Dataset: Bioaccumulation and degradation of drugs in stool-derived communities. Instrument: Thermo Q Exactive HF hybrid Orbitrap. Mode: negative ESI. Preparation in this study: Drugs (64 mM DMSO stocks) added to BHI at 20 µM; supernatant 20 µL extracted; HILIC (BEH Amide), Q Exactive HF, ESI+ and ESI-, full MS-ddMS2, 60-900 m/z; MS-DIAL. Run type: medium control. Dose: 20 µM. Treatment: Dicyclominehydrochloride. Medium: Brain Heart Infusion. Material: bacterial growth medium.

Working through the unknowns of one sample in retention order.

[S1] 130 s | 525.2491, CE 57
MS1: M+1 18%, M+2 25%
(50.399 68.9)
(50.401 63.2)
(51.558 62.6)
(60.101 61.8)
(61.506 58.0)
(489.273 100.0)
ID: Tentative composition C25H38ClN4O6-. Another ion of the same compound would help confirm this. Much of the strong signal is not assigned to this ion.

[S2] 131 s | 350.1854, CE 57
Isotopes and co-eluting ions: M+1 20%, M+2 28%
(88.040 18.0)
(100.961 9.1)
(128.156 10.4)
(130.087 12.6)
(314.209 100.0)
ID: Ion C15H29ClN3O4-, likely [M+Cl]- of C15H29N3O4; structure open.
Candidates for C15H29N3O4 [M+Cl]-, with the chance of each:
- Leu-Leu-Ala, CC(C)CC(N)C(=O)NC(CC(C)C)C(=O)NC(C)C(=O)O, p=0.10
- Ile-Ile-Ala, CCC(C)C(N)C(=O)NC(C(=O)NC(C)C(=O)O)C(C)CC, p=0.08
- Leu-Ile-Ala, CCC(C)C(NC(=O)C(N)CC(C)C)C(=O)NC(C)C(=O)O, p=0.05
- Ile-Leu-Ala, CCC(C)C(N)C(=O)NC(CC(C)C)C(=O)NC(C)C(=O)O, p=0.04
- Ile-Ala-Leu, CCC(C)C(N)C(=O)NC(C)C(=O)NC(CC(C)C)C(=O)O, p=0.04
- not listed, p=0.69
Peaks:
- m/z 314.209 C15H28N3O4- loss of HCl
- m/z 130.087 C6H12NO2-
- m/z 88.040 C3H6NO2-

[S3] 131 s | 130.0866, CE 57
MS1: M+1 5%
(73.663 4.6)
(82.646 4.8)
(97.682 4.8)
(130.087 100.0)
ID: Tentative composition C6H12NO2-. A better scan would help confirm this.

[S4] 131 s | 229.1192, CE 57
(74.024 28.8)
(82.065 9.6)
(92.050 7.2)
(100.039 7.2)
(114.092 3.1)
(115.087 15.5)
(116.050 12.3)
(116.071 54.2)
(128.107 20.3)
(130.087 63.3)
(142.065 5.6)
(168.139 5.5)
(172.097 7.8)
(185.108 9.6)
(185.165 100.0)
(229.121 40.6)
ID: Ion C10H17N2O4-, likely [M-H]- of C10H18N2O4; structure open. The spectrum may be mixed.
Peaks:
- m/z 172.097 C8H14NO3- loss of C2H3NO
- m/z 130.087 C6H12NO2- loss of C4H5NO2
- m/z 128.107 C7H14NO- loss of C3H3NO3
- m/z 116.071 C5H10NO2- loss of C5H7NO2
- m/z 116.050 C8H6N- loss of C2H11NO4
- m/z 115.087 C5H11N2O- loss of C5H6O3
- m/z 100.039 C4H6NO2- loss of C6H11NO2
- m/z 92.050 C6H6N- loss of C4H11NO4
- m/z 82.065 C5H8N- loss of C5H9NO4
- m/z 74.024 C2H4NO2- loss of C8H13NO2

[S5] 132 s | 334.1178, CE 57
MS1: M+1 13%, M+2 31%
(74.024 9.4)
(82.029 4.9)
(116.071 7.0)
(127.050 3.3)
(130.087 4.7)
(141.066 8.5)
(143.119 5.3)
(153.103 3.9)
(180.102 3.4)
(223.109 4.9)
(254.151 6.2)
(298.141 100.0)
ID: Ion C13H21ClN3O5-, likely [M+Cl]- of C13H21N3O5; structure open.
Candidates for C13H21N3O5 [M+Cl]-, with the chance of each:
- CC(C)CC(NC(=O)C1CCC(=O)N1)C(=O)NCC(=O)O (in silico), p=0.14
- CCC(C)C(NC(=O)C1CCC(=O)N1)C(=O)NCC(=O)O (in silico), p=0.05
- not listed, p=0.81
Peaks:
- m/z 298.141 C13H20N3O5- loss of HCl
- m/z 254.151 C12H20N3O3- loss of CHClO2
- m/z 143.119 C7H15N2O- loss of C6H6ClNO4
- m/z 141.066 C6H9N2O2- loss of C7H12ClNO3
- m/z 130.087 C6H12NO2-
- m/z 116.071 C5H10NO2-
- m/z 82.029 C4H4NO-
- m/z 74.024 C2H4NO2-

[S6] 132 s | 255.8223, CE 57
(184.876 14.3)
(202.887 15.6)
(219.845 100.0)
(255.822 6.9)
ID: Reads as inorganic or metal-containing ion.

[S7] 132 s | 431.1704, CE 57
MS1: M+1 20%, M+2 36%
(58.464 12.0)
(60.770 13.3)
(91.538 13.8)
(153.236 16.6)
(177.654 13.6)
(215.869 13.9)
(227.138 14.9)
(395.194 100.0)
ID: Ion C18H28ClN4O6-, likely [M+Cl]- of C18H28N4O6; structure open. Another ion of the same compound would help confirm this.
Peaks:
- m/z 395.194 C18H27N4O6- loss of HCl
- m/z 227.138 C11H19N2O3-

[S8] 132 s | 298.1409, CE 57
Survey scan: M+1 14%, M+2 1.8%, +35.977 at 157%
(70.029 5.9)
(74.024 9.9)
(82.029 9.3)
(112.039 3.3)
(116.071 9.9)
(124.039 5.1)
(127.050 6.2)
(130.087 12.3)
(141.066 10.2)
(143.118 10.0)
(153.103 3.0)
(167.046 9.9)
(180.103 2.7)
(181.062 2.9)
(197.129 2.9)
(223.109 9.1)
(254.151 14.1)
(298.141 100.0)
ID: Ion C13H20N3O5-, likely [M-H]- of C13H21N3O5; structure open.
Peaks:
- m/z 298.141 C13H20N3O5- precursor
- m/z 254.151 C12H20N3O3- loss of CO2
- m/z 223.109 C11H15N2O3- loss of C2H5NO2
- m/z 197.129 C10H17N2O2- loss of C3H3NO3
- m/z 181.062 C8H9N2O3- loss of C5H11NO2
- m/z 180.103 C10H14NO2- loss of C3H6N2O3
- m/z 167.046 C7H7N2O3- loss of C6H13NO2
- m/z 153.103 C8H13N2O- loss of C5H7NO4
- m/z 143.118 C7H15N2O- loss of C6H5NO4
- m/z 141.066 C6H9N2O2- loss of C7H11NO3
- m/z 130.087 C6H12NO2- loss of C7H8N2O3
- m/z 127.050 C5H7N2O2- loss of C8H13NO3
- m/z 124.039 C6H6NO2- loss of C7H14N2O3
- m/z 116.071 C5H10NO2- loss of C8H10N2O3
- m/z 112.039 C5H6NO2- loss of C8H14N2O3
- m/z 82.029 C4H4NO-
- m/z 74.024 C2H4NO2-
- m/z 70.029 C3H4NO-
